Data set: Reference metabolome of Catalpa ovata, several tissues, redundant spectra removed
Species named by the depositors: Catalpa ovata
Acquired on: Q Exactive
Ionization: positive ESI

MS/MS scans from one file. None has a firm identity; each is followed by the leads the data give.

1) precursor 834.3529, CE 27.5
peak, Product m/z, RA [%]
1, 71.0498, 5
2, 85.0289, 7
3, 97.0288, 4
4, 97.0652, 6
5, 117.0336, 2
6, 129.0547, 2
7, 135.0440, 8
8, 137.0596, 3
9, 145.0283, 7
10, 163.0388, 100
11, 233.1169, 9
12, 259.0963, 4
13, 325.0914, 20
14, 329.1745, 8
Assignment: Best ion formula, uncertain: C41H56NO17+.
Peaks: m/z 329.1745 C20H25O4+; m/z 325.0914 C15H17O8+; m/z 259.0963 C15H15O4+; m/z 233.1169 C14H17O3+; m/z 163.0388 C9H7O3+; m/z 145.0283 C9H5O2+; m/z 135.0440 C8H7O2+; m/z 97.0652 C6H9O+; m/z 85.0289 C4H5O2+; m/z 71.0498 C4H7O+

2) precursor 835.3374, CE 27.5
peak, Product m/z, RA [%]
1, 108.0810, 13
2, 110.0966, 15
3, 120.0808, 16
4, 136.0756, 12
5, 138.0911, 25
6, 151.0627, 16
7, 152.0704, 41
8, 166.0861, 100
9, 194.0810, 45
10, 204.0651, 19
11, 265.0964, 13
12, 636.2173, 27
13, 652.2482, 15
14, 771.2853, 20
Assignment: Small ions: 152.0704 C8H10NO2+, 138.0911 C8H12NO+, 136.0756 C8H10NO+, 120.0808 C8H10N+, 110.0966 C7H12N+, 108.0810 C7H10N+. Often a marker: 120.0808 (phenylalanine immonium); isomers are possible. No formula scored well. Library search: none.

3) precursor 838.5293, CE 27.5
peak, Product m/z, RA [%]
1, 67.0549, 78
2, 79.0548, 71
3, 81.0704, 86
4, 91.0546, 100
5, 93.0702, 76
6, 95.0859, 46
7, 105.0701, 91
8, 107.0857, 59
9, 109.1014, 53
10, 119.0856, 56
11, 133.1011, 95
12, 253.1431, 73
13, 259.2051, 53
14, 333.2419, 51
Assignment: Best ion formula, uncertain: C45H76NO13+.
Peaks: m/z 333.2419 C21H33O3+; m/z 259.2051 C18H27O+; m/z 253.1431 C14H21O4+; m/z 133.1011 C10H13+; m/z 119.0856 C9H11+; m/z 109.1014 C8H13+; m/z 107.0857 C8H11+; m/z 105.0701 C8H9+; m/z 95.0859 C7H11+; m/z 93.0702 C7H9+; m/z 91.0546 C7H7+; m/z 81.0704 C6H9+; m/z 79.0548 C6H7+; m/z 67.0549 C5H7+

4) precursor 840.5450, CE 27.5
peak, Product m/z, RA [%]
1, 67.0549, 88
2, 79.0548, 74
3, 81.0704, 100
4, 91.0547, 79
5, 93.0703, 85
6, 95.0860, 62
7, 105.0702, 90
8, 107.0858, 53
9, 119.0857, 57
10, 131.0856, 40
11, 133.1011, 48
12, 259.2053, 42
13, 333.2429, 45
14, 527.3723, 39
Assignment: Small ions: 133.1011 C10H13+, 131.0856 C10H11+, 119.0857 C9H11+, 107.0858 C8H11+, 105.0702 C8H9+, 95.0860 C7H11+, 93.0703 C7H9+, 91.0547 C7H7+, 81.0704 C6H9+. Often a marker: 91.0547 (benzyl or tropylium); isomers are possible. No formula scored well. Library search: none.

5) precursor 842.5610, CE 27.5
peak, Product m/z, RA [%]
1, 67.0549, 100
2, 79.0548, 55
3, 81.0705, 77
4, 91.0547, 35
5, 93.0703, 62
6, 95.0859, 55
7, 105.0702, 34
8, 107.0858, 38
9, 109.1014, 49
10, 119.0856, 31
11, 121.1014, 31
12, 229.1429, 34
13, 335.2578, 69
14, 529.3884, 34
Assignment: Small ions: 121.1014 C9H13+, 119.0856 C9H11+, 109.1014 C8H13+, 107.0858 C8H11+, 105.0702 C8H9+, 95.0859 C7H11+, 93.0703 C7H9+, 91.0547 C7H7+. Often a marker: 91.0547 (benzyl or tropylium); isomers are possible. No formula scored well. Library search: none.

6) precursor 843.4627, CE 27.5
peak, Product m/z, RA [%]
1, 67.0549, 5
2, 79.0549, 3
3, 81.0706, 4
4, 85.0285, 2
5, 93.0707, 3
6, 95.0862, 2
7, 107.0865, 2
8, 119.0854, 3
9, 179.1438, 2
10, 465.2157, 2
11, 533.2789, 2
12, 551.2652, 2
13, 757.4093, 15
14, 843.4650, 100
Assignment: Small ions: 119.0854 C9H11+, 85.0285 C4H5O2+. No formula scored well. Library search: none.

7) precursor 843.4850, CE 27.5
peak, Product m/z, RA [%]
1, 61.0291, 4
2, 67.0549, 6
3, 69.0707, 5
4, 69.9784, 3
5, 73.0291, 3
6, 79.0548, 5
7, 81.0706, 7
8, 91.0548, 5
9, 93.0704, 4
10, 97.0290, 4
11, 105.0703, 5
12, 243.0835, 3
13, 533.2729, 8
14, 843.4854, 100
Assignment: Small ions: 105.0703 C8H9+, 97.0290 C5H5O2+, 93.0704 C7H9+, 91.0548 C7H7+, 79.0548 C6H7+. Often a marker: 91.0548 (benzyl or tropylium); isomers are possible. No formula scored well. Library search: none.

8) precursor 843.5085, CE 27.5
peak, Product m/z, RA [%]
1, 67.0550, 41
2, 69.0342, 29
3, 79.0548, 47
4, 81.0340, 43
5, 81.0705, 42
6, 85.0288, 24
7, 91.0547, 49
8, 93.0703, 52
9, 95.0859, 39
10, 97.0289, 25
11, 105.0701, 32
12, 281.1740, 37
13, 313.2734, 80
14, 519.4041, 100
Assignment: Neutral losses: C12H20O10 to 519.4041. Small ions: 105.0701 C8H9+, 97.0289 C5H5O2+, 95.0859 C7H11+, 93.0703 C7H9+, 91.0547 C7H7+, 85.0288 C4H5O2+, 81.0340 C5H5O+, 79.0548 C6H7+. Often a marker: 91.0547 (benzyl or tropylium); isomers are possible. No formula scored well. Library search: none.

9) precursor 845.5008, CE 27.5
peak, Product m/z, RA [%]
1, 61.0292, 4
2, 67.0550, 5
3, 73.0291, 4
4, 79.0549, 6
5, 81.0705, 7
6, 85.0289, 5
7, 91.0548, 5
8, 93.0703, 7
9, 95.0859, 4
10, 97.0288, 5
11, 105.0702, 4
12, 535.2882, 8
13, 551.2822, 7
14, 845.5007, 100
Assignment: Small ions: 105.0702 C8H9+, 97.0288 C5H5O2+, 95.0859 C7H11+, 93.0703 C7H9+, 91.0548 C7H7+, 85.0289 C4H5O2+. Often a marker: 91.0548 (benzyl or tropylium); isomers are possible. No formula scored well. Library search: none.

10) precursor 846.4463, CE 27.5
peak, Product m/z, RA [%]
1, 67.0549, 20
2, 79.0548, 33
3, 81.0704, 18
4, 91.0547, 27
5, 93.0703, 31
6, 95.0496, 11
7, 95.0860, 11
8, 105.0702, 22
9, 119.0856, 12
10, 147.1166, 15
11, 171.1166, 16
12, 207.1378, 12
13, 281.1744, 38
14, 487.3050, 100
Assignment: Likely formula C41H64O17 ([M+NH4]+, ion C41H68NO17+).
Peaks: m/z 487.3050 C29H43O6+; m/z 281.1744 C16H25O4+; m/z 207.1378 C13H19O2+; m/z 171.1166 C13H15+; m/z 147.1166 C11H15+; m/z 119.0856 C9H11+; m/z 105.0702 C8H9+; m/z 95.0860 C7H11+; m/z 95.0496 C6H7O+; m/z 93.0703 C7H9+; m/z 91.0547 C7H7+; m/z 81.0704 C6H9+; m/z 79.0548 C6H7+; m/z 67.0549 C5H7+

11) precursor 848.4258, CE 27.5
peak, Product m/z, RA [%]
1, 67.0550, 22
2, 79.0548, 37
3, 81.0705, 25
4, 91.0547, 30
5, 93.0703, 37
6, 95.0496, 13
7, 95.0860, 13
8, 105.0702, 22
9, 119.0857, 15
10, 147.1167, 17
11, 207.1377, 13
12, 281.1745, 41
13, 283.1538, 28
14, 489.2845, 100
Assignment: Likely formula C40H62O18 ([M+NH4]+, ion C40H66NO18+).
Peaks: m/z 489.2845 C28H41O7+; m/z 283.1538 C15H23O5+; m/z 281.1745 C16H25O4+; m/z 207.1377 C13H19O2+; m/z 147.1167 C11H15+; m/z 119.0857 C9H11+; m/z 105.0702 C8H9+; m/z 95.0860 C7H11+; m/z 95.0496 C6H7O+; m/z 93.0703 C7H9+; m/z 91.0547 C7H7+; m/z 81.0705 C6H9+; m/z 79.0548 C6H7+; m/z 67.0550 C5H7+

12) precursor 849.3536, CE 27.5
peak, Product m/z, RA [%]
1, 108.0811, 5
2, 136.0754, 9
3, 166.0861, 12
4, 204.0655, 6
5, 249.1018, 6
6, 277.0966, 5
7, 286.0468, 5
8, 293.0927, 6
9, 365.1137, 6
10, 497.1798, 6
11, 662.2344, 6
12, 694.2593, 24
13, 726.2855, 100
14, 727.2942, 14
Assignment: Small ions: 136.0754 C8H10NO+, 108.0811 C7H10N+. No formula scored well. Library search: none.

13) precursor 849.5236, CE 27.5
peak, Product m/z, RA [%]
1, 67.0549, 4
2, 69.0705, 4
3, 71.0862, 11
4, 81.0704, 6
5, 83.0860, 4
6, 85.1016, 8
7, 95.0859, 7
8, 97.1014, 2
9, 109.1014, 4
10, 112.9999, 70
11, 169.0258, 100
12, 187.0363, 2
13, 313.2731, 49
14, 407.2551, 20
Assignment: Best ion formula, uncertain: C40H83O14P2+.
Peaks: m/z 407.2551 C20H40O6P+; m/z 313.2731 C19H37O3+; m/z 169.0258 C4H10O5P+; m/z 112.9999 CH6O4P+; m/z 109.1014 C8H13+; m/z 95.0859 C7H11+; m/z 85.1016 C6H13+; m/z 81.0704 C6H9+; m/z 71.0862 C5H11+; m/z 67.0549 C5H7+
Ranked candidates for C20H41O7P [2M+H]+: CCCCCCCCCCCCCCCC(=O)OCC(O)COP(=O)(O)OC 0.30; something else 0.70

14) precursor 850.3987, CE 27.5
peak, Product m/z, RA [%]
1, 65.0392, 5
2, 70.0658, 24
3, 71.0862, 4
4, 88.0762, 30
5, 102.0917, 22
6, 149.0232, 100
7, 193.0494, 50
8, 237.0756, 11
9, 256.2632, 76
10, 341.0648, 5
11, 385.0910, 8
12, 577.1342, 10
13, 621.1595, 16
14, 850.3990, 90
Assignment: Small ions: 102.0917 C5H12NO+, 88.0762 C4H10NO+. No formula scored well. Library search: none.

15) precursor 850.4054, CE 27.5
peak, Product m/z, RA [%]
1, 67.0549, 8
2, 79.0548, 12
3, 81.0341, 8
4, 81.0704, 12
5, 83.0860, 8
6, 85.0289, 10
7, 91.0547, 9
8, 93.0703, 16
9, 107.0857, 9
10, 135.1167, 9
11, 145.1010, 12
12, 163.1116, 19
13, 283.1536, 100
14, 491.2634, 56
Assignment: Likely formula C39H60O19 ([M+NH4]+, ion C39H64NO19+).
Peaks: m/z 491.2634 C27H39O8+; m/z 283.1536 C15H23O5+; m/z 163.1116 C11H15O+; m/z 145.1010 C11H13+; m/z 135.1167 C10H15+; m/z 107.0857 C8H11+; m/z 93.0703 C7H9+; m/z 91.0547 C7H7+; m/z 85.0289 C4H5O2+; m/z 83.0860 C6H11+; m/z 81.0704 C6H9+; m/z 81.0341 C5H5O+; m/z 79.0548 C6H7+; m/z 67.0549 C5H7+

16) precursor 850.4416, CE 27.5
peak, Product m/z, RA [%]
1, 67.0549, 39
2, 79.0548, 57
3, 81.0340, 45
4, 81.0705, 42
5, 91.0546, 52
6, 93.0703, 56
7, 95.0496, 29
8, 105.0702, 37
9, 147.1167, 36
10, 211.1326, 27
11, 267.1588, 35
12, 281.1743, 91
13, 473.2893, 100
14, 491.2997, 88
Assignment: Likely formula C40H64O18 ([M+NH4]+, ion C40H68NO18+).
Peaks: m/z 491.2997 C28H43O7+; m/z 473.2893 C28H41O6+; m/z 281.1743 C16H25O4+; m/z 267.1588 C15H23O4+; m/z 211.1326 C12H19O3+; m/z 147.1167 C11H15+; m/z 105.0702 C8H9+; m/z 95.0496 C6H7O+; m/z 93.0703 C7H9+; m/z 91.0546 C7H7+; m/z 81.0705 C6H9+; m/z 81.0340 C5H5O+; m/z 79.0548 C6H7+; m/z 67.0549 C5H7+

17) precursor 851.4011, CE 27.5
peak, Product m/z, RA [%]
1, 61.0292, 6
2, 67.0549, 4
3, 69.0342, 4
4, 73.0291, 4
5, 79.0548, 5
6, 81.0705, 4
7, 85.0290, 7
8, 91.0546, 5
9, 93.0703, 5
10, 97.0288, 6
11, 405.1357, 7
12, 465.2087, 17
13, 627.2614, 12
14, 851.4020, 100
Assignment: Small ions: 97.0288 C5H5O2+, 93.0703 C7H9+, 91.0546 C7H7+, 85.0290 C4H5O2+. Often a marker: 91.0546 (benzyl or tropylium); isomers are possible. No formula scored well. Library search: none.

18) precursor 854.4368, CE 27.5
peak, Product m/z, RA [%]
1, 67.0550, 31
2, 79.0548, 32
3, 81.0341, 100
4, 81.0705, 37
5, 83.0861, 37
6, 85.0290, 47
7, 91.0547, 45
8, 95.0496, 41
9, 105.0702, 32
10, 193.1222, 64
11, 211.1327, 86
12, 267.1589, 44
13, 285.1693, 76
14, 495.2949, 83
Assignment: Best ion formula, uncertain: C39H68NO19+.
Peaks: m/z 495.2949 C27H43O8+; m/z 285.1693 C15H25O5+; m/z 267.1589 C15H23O4+; m/z 211.1327 C12H19O3+; m/z 193.1222 C12H17O2+; m/z 105.0702 C8H9+; m/z 95.0496 C6H7O+; m/z 91.0547 C7H7+; m/z 85.0290 C4H5O2+; m/z 83.0861 C6H11+; m/z 81.0705 C6H9+; m/z 81.0341 C5H5O+; m/z 79.0548 C6H7+; m/z 67.0550 C5H7+

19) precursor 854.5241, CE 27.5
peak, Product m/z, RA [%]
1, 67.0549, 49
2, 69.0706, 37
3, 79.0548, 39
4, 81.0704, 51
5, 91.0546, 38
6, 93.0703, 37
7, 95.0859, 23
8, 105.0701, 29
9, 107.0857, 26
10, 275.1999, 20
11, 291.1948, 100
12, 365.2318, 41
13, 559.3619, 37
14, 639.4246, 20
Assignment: Small ions: 107.0857 C8H11+, 105.0701 C8H9+, 95.0859 C7H11+, 93.0703 C7H9+, 91.0546 C7H7+, 81.0704 C6H9+, 79.0548 C6H7+. Often a marker: 91.0546 (benzyl or tropylium); isomers are possible. No formula scored well. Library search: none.

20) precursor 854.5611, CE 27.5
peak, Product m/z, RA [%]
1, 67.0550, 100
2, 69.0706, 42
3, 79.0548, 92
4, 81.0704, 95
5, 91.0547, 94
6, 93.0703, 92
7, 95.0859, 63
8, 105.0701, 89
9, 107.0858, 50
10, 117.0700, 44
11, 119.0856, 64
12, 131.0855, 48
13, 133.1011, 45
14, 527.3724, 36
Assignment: Small ions: 133.1011 C10H13+, 131.0855 C10H11+, 119.0856 C9H11+, 117.0700 C9H9+, 107.0858 C8H11+, 105.0701 C8H9+, 95.0859 C7H11+, 93.0703 C7H9+, 91.0547 C7H7+, 81.0704 C6H9+. Often a marker: 91.0547 (benzyl or tropylium); isomers are possible. No formula scored well. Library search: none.

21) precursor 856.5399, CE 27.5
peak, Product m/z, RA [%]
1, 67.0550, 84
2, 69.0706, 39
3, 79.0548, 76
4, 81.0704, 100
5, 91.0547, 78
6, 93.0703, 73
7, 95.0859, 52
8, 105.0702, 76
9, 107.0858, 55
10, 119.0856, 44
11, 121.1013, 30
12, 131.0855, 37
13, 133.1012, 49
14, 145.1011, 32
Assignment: Small ions: 145.1011 C11H13+, 133.1012 C10H13+, 131.0855 C10H11+, 121.1013 C9H13+, 119.0856 C9H11+, 107.0858 C8H11+, 105.0702 C8H9+, 95.0859 C7H11+, 93.0703 C7H9+, 91.0547 C7H7+, 81.0704 C6H9+. Often a marker: 91.0547 (benzyl or tropylium); isomers are possible. No formula scored well. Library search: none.

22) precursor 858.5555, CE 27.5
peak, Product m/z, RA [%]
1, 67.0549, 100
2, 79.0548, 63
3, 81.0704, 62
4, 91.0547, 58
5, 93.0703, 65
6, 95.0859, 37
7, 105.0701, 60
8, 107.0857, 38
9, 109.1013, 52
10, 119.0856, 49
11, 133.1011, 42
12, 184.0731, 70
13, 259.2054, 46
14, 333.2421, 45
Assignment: Small ions: 133.1011 C10H13+, 119.0856 C9H11+, 109.1013 C8H13+, 107.0857 C8H11+, 105.0701 C8H9+, 95.0859 C7H11+, 93.0703 C7H9+, 91.0547 C7H7+, 81.0704 C6H9+. Often a marker: 91.0547 (benzyl or tropylium); isomers are possible. No formula scored well. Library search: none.

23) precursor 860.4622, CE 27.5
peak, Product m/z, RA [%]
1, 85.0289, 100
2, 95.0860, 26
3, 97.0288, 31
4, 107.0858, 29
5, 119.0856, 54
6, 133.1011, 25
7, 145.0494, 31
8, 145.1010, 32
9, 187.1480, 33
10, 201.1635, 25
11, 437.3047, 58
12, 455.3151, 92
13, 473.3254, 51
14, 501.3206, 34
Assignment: Tentatively CC1(C)CCC2(C(=O)OC3OC(CO)C(O)C(O)C3O)CCC3(C)C(=CCC4C5(C)CC(O)C(OC6OC(CO)C(O)C(O)C6O)C(C)(C(=O)O)C5CCC43C)C2C1O or a related isomer (C42H66O17, [M+NH4]+).
Peaks: m/z 501.3206 C30H45O6+; m/z 473.3254 C29H45O5+; m/z 455.3151 C29H43O4+; m/z 437.3047 C29H41O3+; m/z 201.1635 C15H21+; m/z 187.1480 C14H19+; m/z 145.1010 C11H13+; m/z 145.0494 C6H9O4+; m/z 133.1011 C10H13+; m/z 119.0856 C9H11+; m/z 107.0858 C8H11+; m/z 97.0288 C5H5O2+; m/z 95.0860 C7H11+; m/z 85.0289 C4H5O2+

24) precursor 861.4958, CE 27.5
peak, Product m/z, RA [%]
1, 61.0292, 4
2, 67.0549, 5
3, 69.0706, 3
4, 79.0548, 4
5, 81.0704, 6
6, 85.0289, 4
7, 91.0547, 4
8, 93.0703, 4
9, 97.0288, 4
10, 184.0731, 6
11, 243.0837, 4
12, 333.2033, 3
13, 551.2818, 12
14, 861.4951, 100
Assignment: Small ions: 97.0288 C5H5O2+, 93.0703 C7H9+, 91.0547 C7H7+, 85.0289 C4H5O2+, 81.0704 C6H9+. Often a marker: 91.0547 (benzyl or tropylium); isomers are possible. No formula scored well. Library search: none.

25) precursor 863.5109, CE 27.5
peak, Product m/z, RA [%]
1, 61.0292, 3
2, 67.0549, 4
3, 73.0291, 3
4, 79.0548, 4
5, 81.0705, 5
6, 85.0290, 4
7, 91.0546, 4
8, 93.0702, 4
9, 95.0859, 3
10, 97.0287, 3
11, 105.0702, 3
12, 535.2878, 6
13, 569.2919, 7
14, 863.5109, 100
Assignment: Small ions: 105.0702 C8H9+, 97.0287 C5H5O2+, 95.0859 C7H11+, 93.0702 C7H9+, 91.0546 C7H7+, 79.0548 C6H7+. Often a marker: 91.0546 (benzyl or tropylium); isomers are possible. No formula scored well. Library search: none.

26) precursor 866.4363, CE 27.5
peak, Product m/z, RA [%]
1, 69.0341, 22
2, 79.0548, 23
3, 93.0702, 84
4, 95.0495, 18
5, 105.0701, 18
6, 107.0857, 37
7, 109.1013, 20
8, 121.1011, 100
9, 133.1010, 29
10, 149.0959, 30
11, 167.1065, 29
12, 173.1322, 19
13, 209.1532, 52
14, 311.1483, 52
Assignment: Small ions: 173.1322 C13H17+, 149.0959 C10H13O+, 133.1010 C10H13+, 121.1011 C9H13+, 109.1013 C8H13+, 107.0857 C8H11+, 105.0701 C8H9+, 95.0495 C6H7O+, 93.0702 C7H9+, 79.0548 C6H7+. No formula scored well. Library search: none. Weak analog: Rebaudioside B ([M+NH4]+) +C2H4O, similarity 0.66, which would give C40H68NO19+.

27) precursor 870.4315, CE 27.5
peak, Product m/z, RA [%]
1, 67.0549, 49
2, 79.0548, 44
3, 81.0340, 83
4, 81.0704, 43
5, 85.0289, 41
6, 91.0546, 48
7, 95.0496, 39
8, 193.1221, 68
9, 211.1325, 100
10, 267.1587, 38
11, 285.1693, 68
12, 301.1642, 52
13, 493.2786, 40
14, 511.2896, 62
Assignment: Best ion formula, uncertain: C39H68NO20+.
Peaks: m/z 511.2896 C27H43O9+; m/z 493.2786 C27H41O8+; m/z 301.1642 C15H25O6+; m/z 285.1693 C15H25O5+; m/z 267.1587 C15H23O4+; m/z 211.1325 C12H19O3+; m/z 193.1221 C12H17O2+; m/z 95.0496 C6H7O+; m/z 91.0546 C7H7+; m/z 85.0289 C4H5O2+; m/z 81.0704 C6H9+; m/z 81.0340 C5H5O+; m/z 79.0548 C6H7+; m/z 67.0549 C5H7+

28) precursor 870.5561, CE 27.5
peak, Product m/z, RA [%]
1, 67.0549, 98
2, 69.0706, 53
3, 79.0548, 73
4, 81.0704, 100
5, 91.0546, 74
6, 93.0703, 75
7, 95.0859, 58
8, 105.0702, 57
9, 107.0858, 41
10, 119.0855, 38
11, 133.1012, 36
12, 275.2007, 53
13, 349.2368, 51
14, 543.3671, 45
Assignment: Small ions: 133.1012 C10H13+, 119.0855 C9H11+, 107.0858 C8H11+, 105.0702 C8H9+, 95.0859 C7H11+, 93.0703 C7H9+, 91.0546 C7H7+, 81.0704 C6H9+, 79.0548 C6H7+. Often a marker: 91.0546 (benzyl or tropylium); isomers are possible. No formula scored well. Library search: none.

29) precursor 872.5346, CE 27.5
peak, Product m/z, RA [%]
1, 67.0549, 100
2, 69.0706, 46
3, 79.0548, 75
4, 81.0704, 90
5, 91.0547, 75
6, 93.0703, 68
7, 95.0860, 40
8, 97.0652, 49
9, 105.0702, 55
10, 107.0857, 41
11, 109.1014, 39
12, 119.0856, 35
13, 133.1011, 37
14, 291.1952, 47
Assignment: Small ions: 133.1011 C10H13+, 119.0856 C9H11+, 109.1014 C8H13+, 107.0857 C8H11+, 105.0702 C8H9+, 97.0652 C6H9O+, 95.0860 C7H11+, 93.0703 C7H9+, 91.0547 C7H7+, 81.0704 C6H9+. Often a marker: 91.0547 (benzyl or tropylium); isomers are possible. No formula scored well. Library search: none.
